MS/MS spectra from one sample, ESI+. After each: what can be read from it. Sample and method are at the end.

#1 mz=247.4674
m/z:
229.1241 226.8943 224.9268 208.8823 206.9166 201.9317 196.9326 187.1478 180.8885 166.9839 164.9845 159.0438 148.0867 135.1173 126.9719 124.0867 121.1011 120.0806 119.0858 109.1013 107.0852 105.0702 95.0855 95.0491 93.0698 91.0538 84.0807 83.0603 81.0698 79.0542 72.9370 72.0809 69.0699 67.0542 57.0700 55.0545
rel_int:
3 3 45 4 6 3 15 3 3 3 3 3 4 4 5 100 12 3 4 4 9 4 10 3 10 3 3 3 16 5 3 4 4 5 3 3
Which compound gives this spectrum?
Not annotated. RT = 385 s

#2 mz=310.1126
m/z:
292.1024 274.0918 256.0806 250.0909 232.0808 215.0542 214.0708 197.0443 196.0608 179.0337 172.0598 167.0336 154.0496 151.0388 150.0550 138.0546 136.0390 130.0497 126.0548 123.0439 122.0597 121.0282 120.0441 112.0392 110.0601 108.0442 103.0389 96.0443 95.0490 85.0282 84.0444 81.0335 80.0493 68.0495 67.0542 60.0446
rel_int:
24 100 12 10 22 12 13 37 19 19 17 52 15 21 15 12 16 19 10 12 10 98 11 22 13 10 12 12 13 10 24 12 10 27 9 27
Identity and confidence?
[M+H]+ of C11H19NO9; probably N-acetylneuraminate, CC(=O)NC1C(O)CC(O)(C(=O)O)OC1C(O)C(O)CO or a near isomer. Class: Organooxygen compounds. Estimated probability 0.77. RT = 445 s.
Structure candidates for C11H19NO9 [M+H]+, most likely first: N-acetylneuraminate, CC(=O)NC1C(O)CC(O)(C(=O)O)OC1C(O)C(O)CO, p=34%; Aceneuramic acid, CC(=O)NC(C(O)CC(=O)C(=O)O)C(O)C(O)C(O)CO, p=6%; not listed, p=60%
Assigned peaks: 60.0446 C2H6NO+; 67.0542 C5H7+; 68.0495 C4H6N+; 80.0493 C5H6N+; 81.0335 C5H5O+; 84.0444 C4H6NO+; 85.0282 C4H5O2+; 95.0490 C6H7O+; 96.0443 C5H6NO+; 103.0389 C4H7O3+; 108.0442 C6H6NO+; 110.0601 C6H8NO+; 112.0392 C5H6NO2+ (loss of C6H14O7); 120.0441 C7H6NO+ (loss of C4H14O8); 121.0282 C7H5O2+ (loss of C4H15NO7); 122.0597 C7H8NO+ (loss of C4H12O8); 123.0439 C7H7O2+ (loss of C4H13NO7); 126.0548 C6H8NO2+ (loss of C5H12O7); 130.0497 C5H8NO3+ (loss of C6H12O6); 136.0390 C7H6NO2+ (loss of C4H14O7); 138.0546 C7H8NO2+ (loss of C4H12O7); 150.0550 C8H8NO2+ (loss of C3H12O7); 151.0388 C8H7O3+ (loss of C3H13NO6); 154.0496 C7H8NO3+ (loss of C4H12O6); 167.0336 C8H7O4+ (loss of C3H13NO5); 172.0598 C7H10NO4+ (loss of C4H10O5); 179.0337 C9H7O4+ (loss of C2H13NO5); 196.0608 C9H10NO4+ (loss of C2H10O5); 197.0443 C9H9O5+ (loss of C2H11NO4); 214.0708 C9H12NO5+ (loss of C2H8O4); 215.0542 C9H11O6+ (loss of C2H9NO3); 232.0808 C9H14NO6+ (loss of C2H6O3); 250.0909 C9H16NO7+ (loss of C2H4O2); 256.0806 C11H14NO6+ (loss of 3 H2O); 274.0918 C11H16NO7+ (loss of 2 H2O); 292.1024 C11H18NO8+ (loss of H2O)

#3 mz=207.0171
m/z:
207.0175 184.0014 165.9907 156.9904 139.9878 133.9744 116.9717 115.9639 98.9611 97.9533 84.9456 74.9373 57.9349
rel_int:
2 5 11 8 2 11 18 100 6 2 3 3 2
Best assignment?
Reads as inorganic or metal-containing ion. Estimated probability 0.80. RT = 365 s

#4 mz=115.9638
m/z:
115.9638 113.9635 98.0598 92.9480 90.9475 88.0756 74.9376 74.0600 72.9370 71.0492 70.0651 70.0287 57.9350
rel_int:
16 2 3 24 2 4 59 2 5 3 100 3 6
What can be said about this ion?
Likely nickel adduct ion: NiC2H4NO+. A better scan would help confirm this. Estimated probability 0.79. RT = 395 s

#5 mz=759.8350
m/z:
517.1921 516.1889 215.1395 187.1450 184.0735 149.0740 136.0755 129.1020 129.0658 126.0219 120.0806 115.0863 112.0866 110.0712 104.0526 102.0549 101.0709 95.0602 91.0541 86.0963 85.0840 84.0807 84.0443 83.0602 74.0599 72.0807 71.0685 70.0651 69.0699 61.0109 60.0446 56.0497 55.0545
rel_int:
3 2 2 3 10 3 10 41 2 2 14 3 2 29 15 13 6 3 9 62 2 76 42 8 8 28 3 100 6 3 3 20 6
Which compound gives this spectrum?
Fragments with one fitting formula: 136.0755 C8H10NO+, 129.1020 C6H13N2O+, 120.0806 C8H10N+, 110.0712 C5H8N3+, 102.0549 C4H8NO2+, 101.0709 C4H9N2O+, 91.0541 C7H7+, 86.0963 C5H12N+, 84.0807 C5H10N+, 84.0443 C4H6NO+, 83.0602 C4H7N2+, 74.0599 C3H8NO+, 72.0807 C4H10N+, 70.0651 C4H8N+, 69.0699 C5H9+, 56.0497 C3H6N+, 55.0545 C4H7+. Commonly read as 110.0712 (histidine immonium), 84.0807 (lysine or pipecolate immonium), 84.0443 (glutamate or glutamine fragment), though other structures fit. RT = 378 s

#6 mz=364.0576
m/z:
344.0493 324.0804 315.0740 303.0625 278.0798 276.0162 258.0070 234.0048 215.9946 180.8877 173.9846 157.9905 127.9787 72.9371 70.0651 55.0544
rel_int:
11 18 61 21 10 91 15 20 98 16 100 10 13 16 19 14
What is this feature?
Fragments with one fitting formula: 70.0651 C4H8N+, 55.0544 C4H7+. Commonly read as 70.0651 (proline immonium), though other structures fit. RT = 400 s

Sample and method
Organism or sample type: Mus musculus
Acquired on: Q Exactive
This injection: method: reverse phase C8, positive ESI, Q Exactive Plus, ddMS2; time: 89 days post infection; material: colon contents; treatment: uninfected control
Dataset: Mice GIMap Large-Intestine Positive
